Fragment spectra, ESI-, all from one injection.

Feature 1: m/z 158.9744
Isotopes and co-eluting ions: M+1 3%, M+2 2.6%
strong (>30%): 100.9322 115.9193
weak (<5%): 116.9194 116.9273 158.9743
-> Likely inorganic or metal-containing ion. (p = 0.80). It comes off at 25.8 min. Energy setting: 21.5.

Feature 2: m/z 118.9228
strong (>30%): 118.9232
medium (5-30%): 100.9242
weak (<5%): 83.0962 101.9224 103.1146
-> Likely inorganic or metal-containing ion. (p = 0.65) The spectrum may be mixed. It comes off at 25.8 min. Energy setting: 21.5.

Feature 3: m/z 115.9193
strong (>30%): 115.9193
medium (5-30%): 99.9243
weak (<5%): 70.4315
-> Likely inorganic or metal-containing ion. This scan alone may not settle the call. (p = 0.78). It comes off at 25.8 min. Energy setting: 21.5.

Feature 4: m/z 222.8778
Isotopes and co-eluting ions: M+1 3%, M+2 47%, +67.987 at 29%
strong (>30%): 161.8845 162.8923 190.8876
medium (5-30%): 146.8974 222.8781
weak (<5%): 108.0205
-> Likely inorganic or metal-containing ion. (p = 0.80). It comes off at 25.8 min. Energy setting: 21.5.

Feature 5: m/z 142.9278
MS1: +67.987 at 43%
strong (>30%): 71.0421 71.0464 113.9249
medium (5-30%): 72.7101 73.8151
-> Likely inorganic or metal-containing ion. This scan alone may not settle the call. (p = 0.78). It comes off at 25.7 min. Energy setting: 21.5.

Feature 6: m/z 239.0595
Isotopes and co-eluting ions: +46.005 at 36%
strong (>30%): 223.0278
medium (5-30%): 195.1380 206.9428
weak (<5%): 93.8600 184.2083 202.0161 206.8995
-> Formula candidates: C8H15O6S-, score 0.48. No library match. It comes off at 25.8 min. Energy setting: 21.5.

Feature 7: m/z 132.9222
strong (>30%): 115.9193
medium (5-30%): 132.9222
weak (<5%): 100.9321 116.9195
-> Likely inorganic or metal-containing ion. This scan alone may not settle the call. (p = 0.76). It comes off at 25.8 min. Energy setting: 21.5.

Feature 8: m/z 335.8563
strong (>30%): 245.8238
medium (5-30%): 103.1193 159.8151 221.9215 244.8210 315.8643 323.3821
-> Likely inorganic or metal-containing ion. This scan alone may not settle the call. (p = 0.78). It comes off at 25.8 min. Energy setting: 21.5.

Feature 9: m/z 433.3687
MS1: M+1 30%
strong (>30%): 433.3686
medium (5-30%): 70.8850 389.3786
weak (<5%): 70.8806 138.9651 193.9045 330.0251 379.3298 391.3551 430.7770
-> The ion is C28H49O3-. This scan alone may not settle the call. It comes off at 25.7 min. Energy setting: 21.5.

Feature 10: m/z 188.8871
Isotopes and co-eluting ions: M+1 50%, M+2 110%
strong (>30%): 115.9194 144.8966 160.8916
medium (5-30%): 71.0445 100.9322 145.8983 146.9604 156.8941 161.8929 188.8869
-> Likely inorganic or metal-containing ion. (p = 0.80). It comes off at 25.8 min. Energy setting: 21.5.

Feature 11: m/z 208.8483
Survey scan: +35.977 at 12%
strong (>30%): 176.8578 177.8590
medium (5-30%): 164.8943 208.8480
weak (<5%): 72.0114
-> Likely inorganic or metal-containing ion. (p = 0.80). It comes off at 25.7 min. Energy setting: 21.5.

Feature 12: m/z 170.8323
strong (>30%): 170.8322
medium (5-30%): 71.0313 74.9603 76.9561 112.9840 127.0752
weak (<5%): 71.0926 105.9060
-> Likely inorganic or metal-containing ion. (p = 0.80) The spectrum may be mixed. It comes off at 25.9 min. Energy setting: 21.5.

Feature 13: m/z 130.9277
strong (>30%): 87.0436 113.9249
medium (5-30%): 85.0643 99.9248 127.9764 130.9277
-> Likely inorganic or metal-containing ion. (p = 0.80) The spectrum may be mixed. It comes off at 25.8 min. Energy setting: 21.5.

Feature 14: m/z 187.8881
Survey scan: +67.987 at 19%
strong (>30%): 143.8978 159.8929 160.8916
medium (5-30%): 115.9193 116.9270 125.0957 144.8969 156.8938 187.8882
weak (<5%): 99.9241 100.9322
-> Likely inorganic or metal-containing ion. (p = 0.80). It comes off at 25.8 min. Energy setting: 21.5.

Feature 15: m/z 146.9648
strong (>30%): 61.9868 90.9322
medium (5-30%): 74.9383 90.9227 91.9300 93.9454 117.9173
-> Likely inorganic or metal-containing ion. (p = 0.80) The spectrum may be mixed. It comes off at 25.9 min. Energy setting: 21.5.

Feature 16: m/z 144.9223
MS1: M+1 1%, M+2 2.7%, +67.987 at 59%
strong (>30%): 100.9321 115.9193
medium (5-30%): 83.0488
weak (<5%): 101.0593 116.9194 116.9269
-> Likely inorganic or metal-containing ion. (p = 0.80). It comes off at 25.8 min. Energy setting: 21.5.

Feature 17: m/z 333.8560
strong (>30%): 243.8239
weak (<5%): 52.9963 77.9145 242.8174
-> Likely inorganic or metal-containing ion. This scan alone may not settle the call. (p = 0.78). It comes off at 25.8 min. Energy setting: 21.5.

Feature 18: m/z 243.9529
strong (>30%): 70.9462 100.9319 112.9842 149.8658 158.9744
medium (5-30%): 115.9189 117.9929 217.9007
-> Likely inorganic or metal-containing ion. (p = 0.80). It comes off at 25.9 min. Energy setting: 21.5.

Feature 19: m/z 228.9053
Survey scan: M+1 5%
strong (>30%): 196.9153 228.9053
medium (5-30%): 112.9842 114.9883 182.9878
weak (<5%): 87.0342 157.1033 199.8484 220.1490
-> Likely inorganic or metal-containing ion. (p = 0.80). It comes off at 25.8 min. Energy setting: 21.5.

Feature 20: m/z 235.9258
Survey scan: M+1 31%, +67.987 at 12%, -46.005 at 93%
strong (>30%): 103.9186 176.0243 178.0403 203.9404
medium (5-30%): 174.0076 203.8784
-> Likely inorganic or metal-containing ion. (p = 0.80). It comes off at 25.8 min. Energy setting: 21.5.

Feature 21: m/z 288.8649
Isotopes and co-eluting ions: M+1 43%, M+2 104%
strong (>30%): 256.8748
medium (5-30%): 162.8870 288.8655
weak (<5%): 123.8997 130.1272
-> Likely inorganic or metal-containing ion. This scan alone may not settle the call. (p = 0.78). It comes off at 25.8 min. Energy setting: 21.5.

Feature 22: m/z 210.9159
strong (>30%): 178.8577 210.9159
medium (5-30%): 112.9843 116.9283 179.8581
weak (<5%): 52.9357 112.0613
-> Likely inorganic or metal-containing ion. (p = 0.80) The spectrum may be mixed. It comes off at 25.8 min. Energy setting: 21.5.

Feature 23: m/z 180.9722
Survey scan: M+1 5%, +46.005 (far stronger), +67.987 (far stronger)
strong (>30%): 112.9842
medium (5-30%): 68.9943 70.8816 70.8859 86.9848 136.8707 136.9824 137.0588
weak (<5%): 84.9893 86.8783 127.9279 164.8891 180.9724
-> Likely inorganic or metal-containing ion. (p = 0.80). It comes off at 25.9 min. Energy setting: 21.5.

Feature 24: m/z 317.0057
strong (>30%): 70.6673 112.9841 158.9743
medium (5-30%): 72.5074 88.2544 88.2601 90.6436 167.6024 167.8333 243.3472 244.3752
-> Likely inorganic or metal-containing ion. This scan alone may not settle the call. (p = 0.78). It comes off at 25.9 min. Energy setting: 21.5.

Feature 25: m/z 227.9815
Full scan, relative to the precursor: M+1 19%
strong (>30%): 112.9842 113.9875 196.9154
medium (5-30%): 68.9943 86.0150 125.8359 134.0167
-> Likely inorganic or metal-containing ion. (p = 0.80). It comes off at 25.8 min. Energy setting: 21.5.

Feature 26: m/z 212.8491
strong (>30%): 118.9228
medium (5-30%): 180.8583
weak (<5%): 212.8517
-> Likely inorganic or metal-containing ion. (p = 0.80) The spectrum may be mixed. It comes off at 25.8 min. Energy setting: 21.5.

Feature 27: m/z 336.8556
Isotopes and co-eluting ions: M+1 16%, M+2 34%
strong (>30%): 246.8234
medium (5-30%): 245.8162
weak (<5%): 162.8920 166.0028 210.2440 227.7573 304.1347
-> Likely inorganic or metal-containing ion. (p = 0.80). It comes off at 25.7 min. Energy setting: 21.5.

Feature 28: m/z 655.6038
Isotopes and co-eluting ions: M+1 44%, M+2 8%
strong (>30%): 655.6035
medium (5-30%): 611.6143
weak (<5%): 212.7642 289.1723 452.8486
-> Likely inorganic or metal-containing ion. This scan alone may not settle the call. (p = 0.78). It comes off at 25.8 min. Energy setting: 21.5.

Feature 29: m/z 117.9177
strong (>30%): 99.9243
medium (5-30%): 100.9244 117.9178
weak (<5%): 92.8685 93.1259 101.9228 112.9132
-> Likely inorganic or metal-containing ion. This scan alone may not settle the call. (p = 0.78) The spectrum may be mixed. It comes off at 25.8 min. Energy setting: 21.5.

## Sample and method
Source: Solanum lycopersicum
Acquired on: Thermo Q Exactive Plus Orbitrap
Study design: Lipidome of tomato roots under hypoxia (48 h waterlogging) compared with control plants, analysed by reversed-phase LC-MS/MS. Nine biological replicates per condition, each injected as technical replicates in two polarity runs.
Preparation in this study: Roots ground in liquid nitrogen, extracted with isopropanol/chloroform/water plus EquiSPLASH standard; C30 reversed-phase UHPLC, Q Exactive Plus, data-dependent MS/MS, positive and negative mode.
Strain: Moneymaker
Method: C30 reversed phase, negative mode
Treatment: hypoxia (48 h waterlogging)
Extract: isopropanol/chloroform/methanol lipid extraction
Material: roots
Data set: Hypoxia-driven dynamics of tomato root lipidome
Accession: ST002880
